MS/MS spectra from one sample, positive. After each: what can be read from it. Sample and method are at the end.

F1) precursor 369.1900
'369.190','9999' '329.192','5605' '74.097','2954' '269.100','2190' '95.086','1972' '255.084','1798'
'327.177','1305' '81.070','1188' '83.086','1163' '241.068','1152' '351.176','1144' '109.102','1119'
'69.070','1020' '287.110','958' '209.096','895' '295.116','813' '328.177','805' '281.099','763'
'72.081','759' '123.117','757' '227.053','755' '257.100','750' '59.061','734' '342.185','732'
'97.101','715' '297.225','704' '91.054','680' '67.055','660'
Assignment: Fragments with one fitting formula: 123.117 C9H15+, 109.102 C8H13+, 97.101 C7H13+, 95.086 C7H11+, 91.054 C7H7+, 83.086 C6H11+, 81.070 C6H9+, 74.097 C4H12N+, 72.081 C4H10N+, 69.070 C5H9+, 67.055 C5H7+, 59.061 C2H7N2+. Formula: undetermined. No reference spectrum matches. Eluted at 270 s.

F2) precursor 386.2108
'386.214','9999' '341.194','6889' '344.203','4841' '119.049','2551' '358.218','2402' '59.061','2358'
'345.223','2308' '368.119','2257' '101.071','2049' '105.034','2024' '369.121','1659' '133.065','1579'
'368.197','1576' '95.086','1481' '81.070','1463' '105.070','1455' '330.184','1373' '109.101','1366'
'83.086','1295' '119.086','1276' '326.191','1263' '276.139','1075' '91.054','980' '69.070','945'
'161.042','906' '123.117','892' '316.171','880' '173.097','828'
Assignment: Fragments with one fitting formula: 123.117 C9H15+, 119.086 C9H11+, 109.101 C8H13+, 105.070 C8H9+, 101.071 C4H9N2O+, 95.086 C7H11+, 91.054 C7H7+, 83.086 C6H11+, 81.070 C6H9+, 69.070 C5H9+, 59.061 C2H7N2+. Formula: undetermined. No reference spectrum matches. Eluted at 273 s.

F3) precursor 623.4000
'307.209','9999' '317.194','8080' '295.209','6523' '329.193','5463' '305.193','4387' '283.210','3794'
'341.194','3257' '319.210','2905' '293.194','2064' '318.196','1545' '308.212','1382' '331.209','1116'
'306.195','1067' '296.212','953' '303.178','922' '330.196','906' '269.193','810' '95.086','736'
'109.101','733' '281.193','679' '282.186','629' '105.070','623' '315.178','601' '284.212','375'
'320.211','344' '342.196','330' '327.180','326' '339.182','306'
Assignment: Fragments with one fitting formula: 109.101 C8H13+, 105.070 C8H9+, 95.086 C7H11+. Formula: undetermined. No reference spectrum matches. Eluted at 262 s.

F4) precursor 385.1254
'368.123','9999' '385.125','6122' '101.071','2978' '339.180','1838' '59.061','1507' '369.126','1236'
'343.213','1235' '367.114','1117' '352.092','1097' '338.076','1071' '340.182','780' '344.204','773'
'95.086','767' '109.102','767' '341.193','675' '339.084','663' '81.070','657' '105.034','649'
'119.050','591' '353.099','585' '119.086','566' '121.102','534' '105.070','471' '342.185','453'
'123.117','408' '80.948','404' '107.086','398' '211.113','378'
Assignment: Best ion formula, uncertain: C19H22NaO7+. Eluted at 265 s.
Peak assignments: 81.070: C6H9+; 95.086: C7H11+; 105.034: C7H5O+; 105.070: C8H9+; 109.102: C8H13+; 119.050: C8H7O+; 119.086: C9H11+; 121.102: C9H13+; 123.117: C9H15+; 339.084: C17H16NaO6+ loss of C2H6O; 353.099: C18H18NaO6+ loss of CH4O; 367.114: C19H20NaO6+ loss of H2O; 368.123: C19H21NaO6+•; 385.125: C19H22NaO7+ (precursor)

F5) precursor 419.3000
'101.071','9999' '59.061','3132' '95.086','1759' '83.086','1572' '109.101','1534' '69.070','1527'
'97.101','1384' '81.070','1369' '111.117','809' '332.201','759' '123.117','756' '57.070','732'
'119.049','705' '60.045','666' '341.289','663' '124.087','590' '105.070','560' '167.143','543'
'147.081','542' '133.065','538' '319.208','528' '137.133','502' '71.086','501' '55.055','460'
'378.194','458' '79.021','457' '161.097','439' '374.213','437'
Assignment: Fragments with one fitting formula: 167.143 C11H19O+, 137.133 C10H17+, 124.087 C6H10N3+, 123.117 C9H15+, 111.117 C8H15+, 109.101 C8H13+, 105.070 C8H9+, 101.071 C4H9N2O+, 97.101 C7H13+, 95.086 C7H11+, 83.086 C6H11+, 81.070 C6H9+, 71.086 C5H11+, 69.070 C5H9+, 60.045 C2H6NO+, 59.061 C2H7N2+, 57.070 C4H9+. Formula: undetermined. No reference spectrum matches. Eluted at 269 s.

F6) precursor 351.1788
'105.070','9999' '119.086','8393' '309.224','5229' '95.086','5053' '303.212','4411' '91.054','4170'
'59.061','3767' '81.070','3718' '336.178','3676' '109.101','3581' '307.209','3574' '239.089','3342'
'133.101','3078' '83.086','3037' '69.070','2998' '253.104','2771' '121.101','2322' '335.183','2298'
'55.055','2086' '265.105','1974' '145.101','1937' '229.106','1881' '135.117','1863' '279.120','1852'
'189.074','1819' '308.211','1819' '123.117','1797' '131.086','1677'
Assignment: Fragments with one fitting formula: 145.101 C11H13+, 135.117 C10H15+, 133.101 C10H13+, 131.086 C10H11+, 123.117 C9H15+, 121.101 C9H13+, 119.086 C9H11+, 109.101 C8H13+, 105.070 C8H9+, 95.086 C7H11+, 91.054 C7H7+, 83.086 C6H11+, 81.070 C6H9+, 69.070 C5H9+, 59.061 C2H7N2+, 55.055 C4H7+. Often a marker: 91.054 (benzyl or tropylium); isomers are possible. Formula: undetermined. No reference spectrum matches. Eluted at 281 s.

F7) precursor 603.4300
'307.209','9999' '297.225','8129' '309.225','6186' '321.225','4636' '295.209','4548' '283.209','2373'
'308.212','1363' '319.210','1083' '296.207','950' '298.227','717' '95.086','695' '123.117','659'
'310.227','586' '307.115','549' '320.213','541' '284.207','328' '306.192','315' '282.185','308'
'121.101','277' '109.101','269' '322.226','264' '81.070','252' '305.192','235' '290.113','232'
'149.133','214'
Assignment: Fragments with one fitting formula: 123.117 C9H15+, 95.086 C7H11+. Formula: undetermined. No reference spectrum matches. Eluted at 276 s.

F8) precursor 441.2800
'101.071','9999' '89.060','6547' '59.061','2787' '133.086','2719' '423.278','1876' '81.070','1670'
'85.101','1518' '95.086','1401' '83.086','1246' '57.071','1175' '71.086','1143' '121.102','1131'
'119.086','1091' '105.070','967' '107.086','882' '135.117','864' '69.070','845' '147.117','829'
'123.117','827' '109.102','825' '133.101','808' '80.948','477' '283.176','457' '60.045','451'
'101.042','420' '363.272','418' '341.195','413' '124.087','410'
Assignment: Fragments with one fitting formula: 147.117 C11H15+, 135.117 C10H15+, 133.101 C10H13+, 133.086 C6H13O3+, 123.117 C9H15+, 121.102 C9H13+, 119.086 C9H11+, 109.102 C8H13+, 107.086 C8H11+, 105.070 C8H9+, 101.071 C4H9N2O+, 95.086 C7H11+, 89.060 C4H9O2+, 85.101 C6H13+, 83.086 C6H11+, 81.070 C6H9+, 71.086 C5H11+, 69.070 C5H9+, 59.061 C2H7N2+, 57.071 C4H9+. Often a marker: 133.086 (polyethylene glycol unit), 89.060 (polyethylene glycol unit); isomers are possible. Formula: undetermined. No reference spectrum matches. Eluted at 262 s.

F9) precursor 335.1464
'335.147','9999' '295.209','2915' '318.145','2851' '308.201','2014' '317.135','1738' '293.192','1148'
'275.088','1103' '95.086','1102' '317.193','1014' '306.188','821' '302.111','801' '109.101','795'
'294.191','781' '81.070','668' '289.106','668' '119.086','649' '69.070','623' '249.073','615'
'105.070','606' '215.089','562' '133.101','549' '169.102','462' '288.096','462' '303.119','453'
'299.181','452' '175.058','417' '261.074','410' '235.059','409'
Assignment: Best ion formula, uncertain: C16H24NaO6+. Eluted at 269 s.

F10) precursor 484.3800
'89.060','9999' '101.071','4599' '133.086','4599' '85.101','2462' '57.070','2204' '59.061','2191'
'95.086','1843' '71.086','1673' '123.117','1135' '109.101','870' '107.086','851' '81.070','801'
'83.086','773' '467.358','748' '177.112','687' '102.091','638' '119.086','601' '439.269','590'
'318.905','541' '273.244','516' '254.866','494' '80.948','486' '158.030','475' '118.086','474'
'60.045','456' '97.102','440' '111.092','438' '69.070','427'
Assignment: Fragments with one fitting formula: 133.086 C6H13O3+, 123.117 C9H15+, 119.086 C9H11+, 109.101 C8H13+, 107.086 C8H11+, 102.091 C5H12NO+, 101.071 C4H9N2O+, 95.086 C7H11+, 89.060 C4H9O2+, 85.101 C6H13+, 83.086 C6H11+, 81.070 C6H9+, 71.086 C5H11+, 59.061 C2H7N2+, 57.070 C4H9+. Often a marker: 133.086 (polyethylene glycol unit), 89.060 (polyethylene glycol unit); isomers are possible. Formula: undetermined. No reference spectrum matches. Eluted at 264 s.

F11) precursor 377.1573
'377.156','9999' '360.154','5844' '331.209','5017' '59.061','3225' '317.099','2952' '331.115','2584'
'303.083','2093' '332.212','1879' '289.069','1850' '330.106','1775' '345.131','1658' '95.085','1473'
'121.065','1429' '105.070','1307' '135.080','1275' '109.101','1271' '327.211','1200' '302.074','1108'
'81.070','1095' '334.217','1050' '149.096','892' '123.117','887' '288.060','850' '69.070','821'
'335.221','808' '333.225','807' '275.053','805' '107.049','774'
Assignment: Best ion formula, uncertain: C18H26NaO7+. Eluted at 275 s.
Peak assignments: 69.070: C5H9+; 81.070: C6H9+; 95.085: C7H11+; 105.070: C8H9+; 107.049: C7H7O+; 109.101: C8H13+; 121.065: C8H9O+; 123.117: C9H15+; 135.080: C9H11O+; 149.096: C10H13O+; 275.053: C12H12NaO6+; 289.069: C13H14NaO6+ loss of C5H12O; 303.083: C14H16NaO6+ loss of C4H10O; 317.099: C15H18NaO6+ loss of C3H8O; 331.115: C16H20NaO6+ loss of C2H6O; 345.131: C17H22NaO6+ loss of CH4O; 360.154: C18H25NaO6+•; 377.156: C18H26NaO7+ (precursor)

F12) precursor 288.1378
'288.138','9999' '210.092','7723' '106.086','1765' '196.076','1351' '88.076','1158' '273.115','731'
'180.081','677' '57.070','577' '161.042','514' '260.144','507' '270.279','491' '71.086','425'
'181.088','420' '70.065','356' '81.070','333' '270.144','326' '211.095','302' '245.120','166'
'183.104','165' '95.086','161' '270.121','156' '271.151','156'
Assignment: Neutral losses: C6H6 to 210.092. Formula candidates: C20H18NO+ (score 0.69, explains 74%); C12H22N3O3S+ (score 0.31, explains 76%). If right, neutral C20H17NO, [M+H]+. Assuming C20H18NO+: peaks explained: 260.144 C19H18N+, 210.092 C14H12NO+, 196.076 C13H10NO+, 180.081 C13H10N+, 88.076 C4H10NO+, 81.070 C6H9+, 70.065 C4H8N+, 57.070 C4H9+. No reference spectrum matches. Eluted at 263 s.

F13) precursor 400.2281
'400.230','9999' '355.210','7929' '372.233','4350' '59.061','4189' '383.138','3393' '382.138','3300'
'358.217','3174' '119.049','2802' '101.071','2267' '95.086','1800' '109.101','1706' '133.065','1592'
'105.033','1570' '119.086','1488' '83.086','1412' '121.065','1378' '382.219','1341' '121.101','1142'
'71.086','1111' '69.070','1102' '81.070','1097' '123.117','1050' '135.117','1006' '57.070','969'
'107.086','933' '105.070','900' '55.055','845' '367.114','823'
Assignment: Neutral losses: CO to 372.233, C2H2O to 358.217. Fragments with one fitting formula: 135.117 C10H15+, 123.117 C9H15+, 121.101 C9H13+, 121.065 C8H9O+, 119.086 C9H11+, 109.101 C8H13+, 107.086 C8H11+, 105.070 C8H9+, 101.071 C4H9N2O+, 95.086 C7H11+, 83.086 C6H11+, 81.070 C6H9+, 71.086 C5H11+, 69.070 C5H9+, 59.061 C2H7N2+, 57.070 C4H9+, 55.055 C4H7+. Formula: undetermined. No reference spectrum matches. Eluted at 278 s.

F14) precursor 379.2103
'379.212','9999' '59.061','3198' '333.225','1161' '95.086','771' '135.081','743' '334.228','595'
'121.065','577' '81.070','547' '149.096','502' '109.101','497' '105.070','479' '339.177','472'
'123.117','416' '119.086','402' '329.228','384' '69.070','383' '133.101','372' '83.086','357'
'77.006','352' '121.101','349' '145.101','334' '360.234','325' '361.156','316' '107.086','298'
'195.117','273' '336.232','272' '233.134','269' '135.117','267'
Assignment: Fragments with one fitting formula: 149.096 C10H13O+, 145.101 C11H13+, 135.117 C10H15+, 135.081 C9H11O+, 133.101 C10H13+, 123.117 C9H15+, 121.101 C9H13+, 121.065 C8H9O+, 119.086 C9H11+, 109.101 C8H13+, 107.086 C8H11+, 105.070 C8H9+, 95.086 C7H11+, 83.086 C6H11+, 81.070 C6H9+, 69.070 C5H9+, 59.061 C2H7N2+. Formula: undetermined. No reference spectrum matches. Eluted at 280 s.

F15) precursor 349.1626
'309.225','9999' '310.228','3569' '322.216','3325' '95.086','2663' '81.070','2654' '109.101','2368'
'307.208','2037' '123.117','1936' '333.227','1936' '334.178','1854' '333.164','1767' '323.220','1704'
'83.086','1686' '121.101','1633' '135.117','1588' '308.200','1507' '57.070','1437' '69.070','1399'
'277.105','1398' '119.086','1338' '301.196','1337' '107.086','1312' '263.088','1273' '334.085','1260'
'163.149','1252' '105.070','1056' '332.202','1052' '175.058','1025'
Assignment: Fragments with one fitting formula: 163.149 C12H19+, 135.117 C10H15+, 123.117 C9H15+, 121.101 C9H13+, 119.086 C9H11+, 109.101 C8H13+, 107.086 C8H11+, 105.070 C8H9+, 95.086 C7H11+, 83.086 C6H11+, 81.070 C6H9+, 69.070 C5H9+, 57.070 C4H9+. Formula: undetermined. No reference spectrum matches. Eluted at 281 s.

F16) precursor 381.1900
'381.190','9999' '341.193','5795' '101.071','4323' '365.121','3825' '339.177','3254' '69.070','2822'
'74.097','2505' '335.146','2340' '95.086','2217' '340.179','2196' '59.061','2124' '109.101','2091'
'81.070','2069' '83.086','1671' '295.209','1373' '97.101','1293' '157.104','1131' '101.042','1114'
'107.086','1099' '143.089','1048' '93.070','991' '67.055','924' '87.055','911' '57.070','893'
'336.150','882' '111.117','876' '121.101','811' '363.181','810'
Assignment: Best ion formula, uncertain: C20H29O7+. The call may need more than this one scan. Eluted at 264 s.

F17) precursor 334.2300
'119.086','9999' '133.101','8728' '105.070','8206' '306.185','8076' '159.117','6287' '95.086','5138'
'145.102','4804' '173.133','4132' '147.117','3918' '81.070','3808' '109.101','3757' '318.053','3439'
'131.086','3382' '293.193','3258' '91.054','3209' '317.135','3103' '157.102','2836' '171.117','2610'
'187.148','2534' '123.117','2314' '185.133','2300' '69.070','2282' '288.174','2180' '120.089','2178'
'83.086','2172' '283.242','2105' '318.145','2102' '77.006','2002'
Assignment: Fragments with one fitting formula: 173.133 C13H17+, 171.117 C13H15+, 159.117 C12H15+, 157.102 C12H13+, 147.117 C11H15+, 145.102 C11H13+, 133.101 C10H13+, 131.086 C10H11+, 123.117 C9H15+, 119.086 C9H11+, 109.101 C8H13+, 105.070 C8H9+, 95.086 C7H11+, 91.054 C7H7+, 83.086 C6H11+, 81.070 C6H9+, 69.070 C5H9+. Often a marker: 91.054 (benzyl or tropylium); isomers are possible. Formula candidates: C21H33ClN+ (score 0.12, explains 80%). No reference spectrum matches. Eluted at 277 s.

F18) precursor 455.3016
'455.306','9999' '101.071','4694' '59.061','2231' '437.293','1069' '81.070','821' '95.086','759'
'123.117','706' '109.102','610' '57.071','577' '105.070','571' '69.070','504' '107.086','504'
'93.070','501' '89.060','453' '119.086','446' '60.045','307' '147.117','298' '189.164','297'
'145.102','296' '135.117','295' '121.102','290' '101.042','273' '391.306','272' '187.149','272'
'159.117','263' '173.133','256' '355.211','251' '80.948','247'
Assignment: Formula candidates: C26H39N4O3+ (score 0.70, explains 100%). If right, neutral C26H38N4O3, [M+H]+. Assuming C26H39N4O3+: fragment formulas: 437.293 C26H37N4O2+, 189.164 C14H21+, 187.149 C14H19+, 173.133 C13H17+, 159.117 C12H15+, 147.117 C11H15+, 145.102 C11H13+, 135.117 C10H15+, 123.117 C9H15+, 121.102 C9H13+, 119.086 C9H11+, 109.102 C8H13+, 107.086 C8H11+, 105.070 C8H9+, 101.071 C4H9N2O+, 95.086 C7H11+, 93.070 C7H9+, 81.070 C6H9+, 69.070 C5H9+, 60.045 C2H6NO+, 59.061 C2H7N2+, 57.071 C4H9+. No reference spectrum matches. Eluted at 270 s.

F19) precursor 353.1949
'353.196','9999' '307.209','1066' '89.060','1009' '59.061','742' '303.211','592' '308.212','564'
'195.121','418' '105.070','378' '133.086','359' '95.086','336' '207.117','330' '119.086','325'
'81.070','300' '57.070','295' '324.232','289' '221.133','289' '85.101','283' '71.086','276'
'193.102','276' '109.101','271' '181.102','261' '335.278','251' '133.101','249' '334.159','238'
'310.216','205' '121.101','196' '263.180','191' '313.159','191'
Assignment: C17H30NaO6+; most likely C17H30O6 as [M+Na]+. No structure assigned. This scan alone may not settle the call. Eluted at 264 s.
Peak assignments: 57.070: C4H9+; 71.086: C5H11+; 81.070: C6H9+; 85.101: C6H13+; 89.060: C4H9O2+; 95.086: C7H11+; 105.070: C8H9+; 109.101: C8H13+; 119.086: C9H11+; 121.101: C9H13+; 133.086: C6H13O3+; 133.101: C10H13+; 181.102: C14H13+; 193.102: C15H13+; 353.196: C17H30NaO6+ (precursor)

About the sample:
Source given for the study: environmental samples
Instrument: Q Exactive
Preparation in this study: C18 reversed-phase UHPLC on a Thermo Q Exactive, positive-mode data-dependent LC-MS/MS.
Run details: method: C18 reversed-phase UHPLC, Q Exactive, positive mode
Title: EMP 500 Metabolomics
